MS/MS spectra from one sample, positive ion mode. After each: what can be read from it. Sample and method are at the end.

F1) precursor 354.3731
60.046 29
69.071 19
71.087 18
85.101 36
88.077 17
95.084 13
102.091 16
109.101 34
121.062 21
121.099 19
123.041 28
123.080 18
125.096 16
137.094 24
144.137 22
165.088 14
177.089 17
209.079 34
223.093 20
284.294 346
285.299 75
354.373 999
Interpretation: C23H48NO+; most likely C23H47NO as [M+H]+. No structure assigned. This scan alone may not settle the call. Confidence 0.89. RT 568 s.
Assigned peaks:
  m/z 85.101 C6H13+
  m/z 88.077 C4H10NO+
  m/z 102.091 C5H12NO+
  m/z 109.101 C8H13+
  m/z 125.096 C8H13O+
  m/z 144.137 C8H18NO+
  m/z 284.294 C18H38NO+
  m/z 354.373 C23H48NO+ (precursor)

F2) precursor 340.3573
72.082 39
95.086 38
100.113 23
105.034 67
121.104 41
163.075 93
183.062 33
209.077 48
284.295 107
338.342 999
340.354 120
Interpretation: C22H46NO+; most likely C22H45NO as [M+H]+. No structure assigned. RT 568 s.

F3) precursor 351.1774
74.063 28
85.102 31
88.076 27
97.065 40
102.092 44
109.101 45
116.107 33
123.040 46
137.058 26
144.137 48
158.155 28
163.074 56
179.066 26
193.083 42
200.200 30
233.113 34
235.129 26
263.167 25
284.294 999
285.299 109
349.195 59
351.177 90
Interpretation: Tentative composition C17H28NaO6+. This spectrum alone may not be enough to confirm it. Some main peaks are unassigned, so the spectrum may be mixed. RT 570 s.

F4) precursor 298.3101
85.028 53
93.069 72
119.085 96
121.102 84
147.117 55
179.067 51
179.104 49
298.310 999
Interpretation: Tentative composition C19H40NO+. RT 581 s.

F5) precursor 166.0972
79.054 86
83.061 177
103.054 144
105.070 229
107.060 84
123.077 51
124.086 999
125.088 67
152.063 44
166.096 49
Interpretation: Tentative composition C8H12N3O+. Confidence 0.63. RT 588 s.
Assigned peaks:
  m/z 79.054 C6H7+
  m/z 83.061 C4H7N2+
  m/z 107.060 C6H7N2+
  m/z 124.086 C6H10N3+
  m/z 166.096 C8H12N3O+ (precursor)

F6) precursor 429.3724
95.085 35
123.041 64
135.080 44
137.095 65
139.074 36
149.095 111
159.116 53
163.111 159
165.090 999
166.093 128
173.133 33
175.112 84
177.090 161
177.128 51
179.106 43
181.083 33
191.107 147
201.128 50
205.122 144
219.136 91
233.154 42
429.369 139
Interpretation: C29H49O2+; most likely C29H48O2 as [M+H]+. No structure assigned. Likely class: Prenol lipids. Confidence 0.72. RT 595 s.
Candidates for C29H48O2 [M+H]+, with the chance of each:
  C=C(C)CCCC(C)CCCC(C)CCCC1(C)CCc2c(C)c(O)c(C)c(C)c2O1: 0.30
  C=C(C)C(CCC(C)CCCC(C)C)CCC1(C)CCc2c(C)c(O)c(C)c(C)c2O1: 0.03
  none of these: 0.67
Assigned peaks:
  m/z 135.080 C9H11O+
  m/z 137.095 C9H13O+
  m/z 149.095 C10H13O+
  m/z 159.116 C12H15+
  m/z 163.111 C11H15O+
  m/z 165.090 C10H13O2+
  m/z 175.112 C12H15O+
  m/z 177.090 C11H13O2+
  m/z 177.128 C12H17O+
  m/z 179.106 C11H15O2+
  m/z 191.107 C12H15O2+
  m/z 201.128 C14H17O+
  m/z 205.122 C13H17O2+
  m/z 429.369 C29H49O2+ (precursor)

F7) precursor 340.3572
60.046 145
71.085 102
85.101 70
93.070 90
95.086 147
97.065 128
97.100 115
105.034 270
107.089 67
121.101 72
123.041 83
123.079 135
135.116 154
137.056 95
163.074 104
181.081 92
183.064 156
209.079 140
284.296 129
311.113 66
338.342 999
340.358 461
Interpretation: Ion formula C22H46NO+; adduct and structure open. RT 597 s.

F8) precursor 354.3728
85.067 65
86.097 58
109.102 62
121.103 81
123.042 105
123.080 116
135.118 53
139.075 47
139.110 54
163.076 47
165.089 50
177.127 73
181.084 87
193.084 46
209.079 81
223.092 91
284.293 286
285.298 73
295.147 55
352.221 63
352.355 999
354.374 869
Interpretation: Tentative composition C23H48NO+. This scan alone may not settle the call. RT 598 s.

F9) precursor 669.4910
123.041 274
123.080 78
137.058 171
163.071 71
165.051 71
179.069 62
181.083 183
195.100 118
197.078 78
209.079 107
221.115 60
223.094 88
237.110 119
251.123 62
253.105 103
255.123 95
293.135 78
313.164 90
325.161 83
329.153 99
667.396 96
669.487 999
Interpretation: Fragments with one fitting formula: 123.080 C8H11O+. RT 598 s.

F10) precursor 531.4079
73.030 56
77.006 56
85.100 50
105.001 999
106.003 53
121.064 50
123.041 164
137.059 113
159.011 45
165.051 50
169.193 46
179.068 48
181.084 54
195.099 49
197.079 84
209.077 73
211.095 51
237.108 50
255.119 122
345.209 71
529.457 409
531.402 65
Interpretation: Likely CCCCCCCCCCCCOC(=O)CCSCCC(=O)OCCCCCCC(O)CCCCC or a close isomer (C30H58O5S, [M+H]+). This scan alone may not settle the call. Confidence 0.71. RT 601 s.
Candidates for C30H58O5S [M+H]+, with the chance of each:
  Didodecyl 3,3'-sulphinylbispropionate, CCCCCCCCCCCCOC(=O)CC[S+]([O-])CCC(=O)OCCCCCCCCCCCC: 0.19
  CCCCCCCCCCCCOC(=O)CCSCCC(=O)OCCCCCCC(O)CCCCC: 0.03
  none of these: 0.78
Assigned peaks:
  m/z 77.006 C2H5OS+
  m/z 85.100 C6H13+
  m/z 105.001 C3H5O2S+
  m/z 137.059 C8H9O2+
  m/z 159.011 C6H7O3S+
  m/z 345.209 C18H33O4S+
  m/z 531.402 C30H59O5S+ (precursor)

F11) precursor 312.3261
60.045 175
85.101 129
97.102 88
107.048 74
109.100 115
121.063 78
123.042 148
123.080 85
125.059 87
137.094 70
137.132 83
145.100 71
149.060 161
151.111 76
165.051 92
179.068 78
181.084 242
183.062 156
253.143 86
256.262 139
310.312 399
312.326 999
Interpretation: Tentative composition C20H42NO+. This scan alone may not settle the call. RT 606 s.

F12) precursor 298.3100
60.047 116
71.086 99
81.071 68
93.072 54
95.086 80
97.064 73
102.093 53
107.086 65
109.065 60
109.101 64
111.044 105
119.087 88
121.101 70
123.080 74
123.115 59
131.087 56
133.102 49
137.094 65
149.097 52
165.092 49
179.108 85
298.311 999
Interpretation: Ion formula C19H40NO+; adduct and structure open. This scan alone may not settle the call. RT 610 s.

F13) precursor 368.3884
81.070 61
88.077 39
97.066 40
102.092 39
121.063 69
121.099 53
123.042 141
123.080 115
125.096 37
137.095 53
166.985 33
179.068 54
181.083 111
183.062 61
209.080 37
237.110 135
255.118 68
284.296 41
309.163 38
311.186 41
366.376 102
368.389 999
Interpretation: Tentative composition C24H50NO+. This spectrum alone may not be enough to confirm it. RT 622 s.

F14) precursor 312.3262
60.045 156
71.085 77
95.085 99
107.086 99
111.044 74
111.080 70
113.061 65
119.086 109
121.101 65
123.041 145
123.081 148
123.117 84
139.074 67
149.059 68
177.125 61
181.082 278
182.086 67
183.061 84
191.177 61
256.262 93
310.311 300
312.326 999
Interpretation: Tentative composition C20H42NO+. This scan alone may not settle the call. RT 637 s.

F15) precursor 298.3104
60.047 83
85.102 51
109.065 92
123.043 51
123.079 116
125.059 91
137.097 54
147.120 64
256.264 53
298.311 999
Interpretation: Tentative composition C19H40NO+. May be an in-source fragment. RT 643 s.

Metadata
Organism: Homo sapiens
MS platform: maXis
Study design: Preterm infants born to mothers with or without a history of asthma were followed in the NICU. Stool (FS) and breast milk feed (BMS) samples were profiled by untargeted LC-MS/MS to compare metabolomes between maternal asthma and control groups over the first weeks of life.
Clinical group: preterm infant
Method: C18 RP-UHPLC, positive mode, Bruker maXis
Material: infant stool
Title: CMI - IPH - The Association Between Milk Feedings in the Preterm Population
